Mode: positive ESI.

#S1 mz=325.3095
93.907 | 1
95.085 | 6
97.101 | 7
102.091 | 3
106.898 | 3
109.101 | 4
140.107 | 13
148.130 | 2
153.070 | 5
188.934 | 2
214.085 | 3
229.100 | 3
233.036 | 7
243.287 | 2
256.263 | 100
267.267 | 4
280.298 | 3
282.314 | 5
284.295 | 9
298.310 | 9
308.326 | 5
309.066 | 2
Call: Tentative composition C21H41O2+. Another ion of the same compound would help confirm this. Much of the strong signal is not assigned to this ion. Retention time: 2067 s.

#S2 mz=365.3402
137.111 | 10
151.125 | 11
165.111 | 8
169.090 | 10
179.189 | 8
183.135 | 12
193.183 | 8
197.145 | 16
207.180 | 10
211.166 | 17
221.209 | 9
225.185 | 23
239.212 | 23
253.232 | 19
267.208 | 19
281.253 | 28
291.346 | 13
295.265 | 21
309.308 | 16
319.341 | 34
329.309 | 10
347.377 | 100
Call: Ion formula C24H45O2+; adduct and structure open. A better scan would help confirm this. Much of the strong signal is not assigned to this ion. Retention time: 2119 s.

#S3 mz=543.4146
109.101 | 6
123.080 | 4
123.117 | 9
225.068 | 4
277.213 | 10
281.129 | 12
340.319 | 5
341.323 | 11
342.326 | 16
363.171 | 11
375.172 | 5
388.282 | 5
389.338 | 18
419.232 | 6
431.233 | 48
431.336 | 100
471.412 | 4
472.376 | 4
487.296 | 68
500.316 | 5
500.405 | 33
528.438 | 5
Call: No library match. Formula: undetermined. Low-mass fragments fit 123.117 C9H15+, 109.101 C8H13+. Retention time: 2072 s.

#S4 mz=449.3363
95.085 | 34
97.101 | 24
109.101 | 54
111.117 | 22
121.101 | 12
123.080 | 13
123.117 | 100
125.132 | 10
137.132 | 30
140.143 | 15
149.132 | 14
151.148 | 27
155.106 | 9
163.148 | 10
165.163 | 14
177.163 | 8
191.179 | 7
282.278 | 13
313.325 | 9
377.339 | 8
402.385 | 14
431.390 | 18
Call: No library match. Formula candidates: C26H45N2O4+ (87% of fragment height). The first would be C26H44N2O4 as [M+H]+. Assuming C26H45N2O4+: assigned ions: 282.278 C18H36NO+, 191.179 C14H23+, 177.163 C13H21+, 165.163 C12H21+, 163.148 C12H19+, 155.106 C9H15O2+, 151.148 C11H19+, 149.132 C11H17+, 140.143 C9H18N+, 137.132 C10H17+, 125.132 C9H17+, 123.117 C9H15+, 123.080 C8H11O+, 121.101 C9H13+, 111.117 C8H15+, 109.101 C8H13+, 97.101 C7H13+, 95.085 C7H11+. Retention time: 2093 s.

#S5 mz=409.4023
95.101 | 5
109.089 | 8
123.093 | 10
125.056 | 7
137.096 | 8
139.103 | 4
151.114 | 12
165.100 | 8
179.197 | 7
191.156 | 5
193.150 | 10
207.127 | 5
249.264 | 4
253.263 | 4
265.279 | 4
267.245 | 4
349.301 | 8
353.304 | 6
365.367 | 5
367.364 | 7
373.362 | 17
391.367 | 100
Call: Ion formula C27H53O2+; adduct and structure open. A better scan would help confirm this. Much of the strong signal is not assigned to this ion. Retention time: 2104 s.

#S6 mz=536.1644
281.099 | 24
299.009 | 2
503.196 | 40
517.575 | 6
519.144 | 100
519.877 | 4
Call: Reads as siloxane background ion. A better scan would help confirm this. Estimated probability 0.93. Retention time: 2078 s.

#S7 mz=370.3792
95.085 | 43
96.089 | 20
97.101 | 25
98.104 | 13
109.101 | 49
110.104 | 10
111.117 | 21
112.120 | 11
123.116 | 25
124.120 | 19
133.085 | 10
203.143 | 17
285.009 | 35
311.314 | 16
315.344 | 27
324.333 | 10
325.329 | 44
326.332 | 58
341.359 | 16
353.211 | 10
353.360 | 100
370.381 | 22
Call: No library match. Formula: undetermined. Low-mass fragments fit 123.116 C9H15+, 111.117 C8H15+, 109.101 C8H13+, 97.101 C7H13+, 95.085 C7H11+. Retention time: 2101 s.

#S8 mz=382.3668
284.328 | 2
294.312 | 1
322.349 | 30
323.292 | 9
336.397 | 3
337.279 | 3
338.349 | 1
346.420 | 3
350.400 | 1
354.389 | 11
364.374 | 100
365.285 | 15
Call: Tentative composition C24H48NO2+. A better scan would help confirm this. Much of the strong signal is not assigned to this ion. Retention time: 2151 s.

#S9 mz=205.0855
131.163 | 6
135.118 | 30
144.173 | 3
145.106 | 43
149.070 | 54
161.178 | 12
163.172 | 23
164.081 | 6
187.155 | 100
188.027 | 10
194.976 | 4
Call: Tentative composition C12H13O3+. A better scan would help confirm this. Much of the strong signal is not assigned to this ion. Retention time: 2135 s.

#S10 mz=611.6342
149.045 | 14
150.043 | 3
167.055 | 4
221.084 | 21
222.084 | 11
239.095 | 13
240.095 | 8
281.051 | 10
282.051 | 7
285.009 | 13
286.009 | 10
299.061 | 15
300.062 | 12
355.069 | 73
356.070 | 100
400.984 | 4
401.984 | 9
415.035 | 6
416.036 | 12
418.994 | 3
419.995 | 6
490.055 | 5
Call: Reads as siloxane background ion. Estimated probability 0.95. Retention time: 2102 s.

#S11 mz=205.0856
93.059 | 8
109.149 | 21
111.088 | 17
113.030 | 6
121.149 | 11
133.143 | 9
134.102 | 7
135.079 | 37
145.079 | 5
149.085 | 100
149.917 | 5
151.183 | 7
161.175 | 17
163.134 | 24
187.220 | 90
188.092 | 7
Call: Ion formula C12H13O3+; adduct and structure open. A better scan would help confirm this. Much of the strong signal is not assigned to this ion. Retention time: 2072 s.

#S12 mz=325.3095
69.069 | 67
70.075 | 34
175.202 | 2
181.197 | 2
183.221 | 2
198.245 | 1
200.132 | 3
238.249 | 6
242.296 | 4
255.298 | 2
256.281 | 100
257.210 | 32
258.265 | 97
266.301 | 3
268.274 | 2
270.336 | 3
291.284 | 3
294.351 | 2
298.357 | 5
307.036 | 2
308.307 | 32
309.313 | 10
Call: Tentative composition C21H41O2+. A better scan would help confirm this. Much of the strong signal is not assigned to this ion. Retention time: 2068 s.

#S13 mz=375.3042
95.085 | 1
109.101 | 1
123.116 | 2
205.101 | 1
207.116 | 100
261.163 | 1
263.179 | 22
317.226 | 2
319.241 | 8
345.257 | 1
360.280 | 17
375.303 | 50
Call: Tentative composition C28H39+. Estimated probability 0.75. Retention time: 2112 s.
Peak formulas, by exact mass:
  m/z 207.116 C16H15+ (C12H24 lost)
  m/z 263.179 C20H23+ (C8H16 lost)
  m/z 319.241 C24H31+ (C4H8 lost)
  m/z 360.280 C27H36+•
  m/z 375.303 C28H39+ (precursor)

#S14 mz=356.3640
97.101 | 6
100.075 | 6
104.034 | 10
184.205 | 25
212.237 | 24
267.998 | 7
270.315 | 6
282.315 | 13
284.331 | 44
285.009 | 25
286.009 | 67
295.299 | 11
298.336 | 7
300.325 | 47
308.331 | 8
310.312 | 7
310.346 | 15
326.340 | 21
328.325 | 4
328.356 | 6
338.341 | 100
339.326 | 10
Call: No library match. Formula: undetermined. Low-mass fragments fit 104.034 C3H6NO3+, 97.101 C7H13+. Retention time: 2109 s.

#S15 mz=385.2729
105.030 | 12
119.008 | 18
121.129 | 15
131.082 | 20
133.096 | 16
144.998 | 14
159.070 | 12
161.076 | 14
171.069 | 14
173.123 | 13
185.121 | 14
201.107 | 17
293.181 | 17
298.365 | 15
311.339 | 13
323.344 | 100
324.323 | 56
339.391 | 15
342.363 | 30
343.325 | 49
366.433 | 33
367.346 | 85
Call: Ion formula C25H37O3+; adduct and structure open. A better scan would help confirm this. Much of the strong signal is not assigned to this ion. Retention time: 2130 s.

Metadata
Organism or sample type: Homo sapiens
Mass spectrometer: LTQ Orbitrap Velos
This injection: material: primary lung fibroblasts; time: 48 h; treatment: mock infection (control); method: lipidomics LC-MS/MS, HSST3 column, positive mode
Study: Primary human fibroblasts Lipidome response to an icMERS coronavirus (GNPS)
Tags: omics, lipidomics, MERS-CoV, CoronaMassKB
